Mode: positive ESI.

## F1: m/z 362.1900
70.066:5[C4H8N+] 72.081:7[C4H10N+] 74.060:8[C3H8NO+] 84.045:8[C4H6NO+] 84.081:5[C5H10N+] 86.097:100[C5H12N+] 87.100:7 102.055:16[C4H8NO2+] 120.066:21[C4H10NO3+] 130.050:6[C5H8NO3+] 187.144:9[C9H19N2O2+] 197.129:9[C10H17N2O2+] 213.087:9[C9H13N2O4+] 215.139:44[C10H19N2O3+] 231.098:11[C9H15N2O5+] 243.134:21[C11H19N2O4+] 278.113:5[C13H16N3O4+ (loss of C2H12O3)] 326.171:6[C15H24N3O5+ (loss of 2 H2O)]
Assignment: Tentatively Leu-Thr-Glu, CC(C)CC(N)C(=O)NC(C(=O)NC(CCC(=O)O)C(=O)O)C(C)O or a related isomer (C15H27N3O7, [M+H]+). Likely class: Polypeptides. Confidence 0.51. RT 0.6 min.
Chance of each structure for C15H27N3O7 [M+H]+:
Leu-Glu-Thr, CC(C)CC(N)C(=O)NC(CCC(=O)O)C(=O)NC(C(=O)O)C(C)O, p=0.09
Ile-Glu-Thr, CCC(C)C(N)C(=O)NC(CCC(=O)O)C(=O)NC(C(=O)O)C(C)O, p=0.05
Leu-Thr-Glu, CC(C)CC(N)C(=O)NC(C(=O)NC(CCC(=O)O)C(=O)O)C(C)O, p=0.04
something else, p=0.82

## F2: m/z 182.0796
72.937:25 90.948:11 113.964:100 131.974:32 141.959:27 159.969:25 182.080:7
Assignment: Tentative composition C9H12NO3+. This spectrum alone may not be enough to confirm it. Much of the strong signal is not assigned to this ion. RT 0.6 min.

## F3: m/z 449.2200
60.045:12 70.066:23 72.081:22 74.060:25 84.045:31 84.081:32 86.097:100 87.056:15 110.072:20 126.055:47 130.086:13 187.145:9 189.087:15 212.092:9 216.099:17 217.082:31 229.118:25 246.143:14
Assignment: Neutral losses: C8H13NO5 to 246.143. Small ions: 87.056 C3H7N2O+, 86.097 C5H12N+, 84.081 C5H10N+, 84.045 C4H6NO+, 74.060 C3H8NO+, 72.081 C4H10N+, 70.066 C4H8N+, 60.045 C2H6NO+. RT 0.6 min.

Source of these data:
Species: Mus musculus
Mass spectrometer: Q Exactive
Study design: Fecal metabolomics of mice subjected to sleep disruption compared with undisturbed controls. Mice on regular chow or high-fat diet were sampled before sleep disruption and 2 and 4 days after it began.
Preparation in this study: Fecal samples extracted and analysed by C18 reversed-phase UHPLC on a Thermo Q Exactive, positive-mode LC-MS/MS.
Sample metadata: material: feces; latitude and longitude as deposited: 42.06 N, 87.67 W; treatment: sleep disruption; strain: C57BL/6N; method: C18 RP UHPLC, Q Exactive, positive mode; time: day 4 of sleep disruption; medium: regular chow diet
Title: ONR MouseStudy
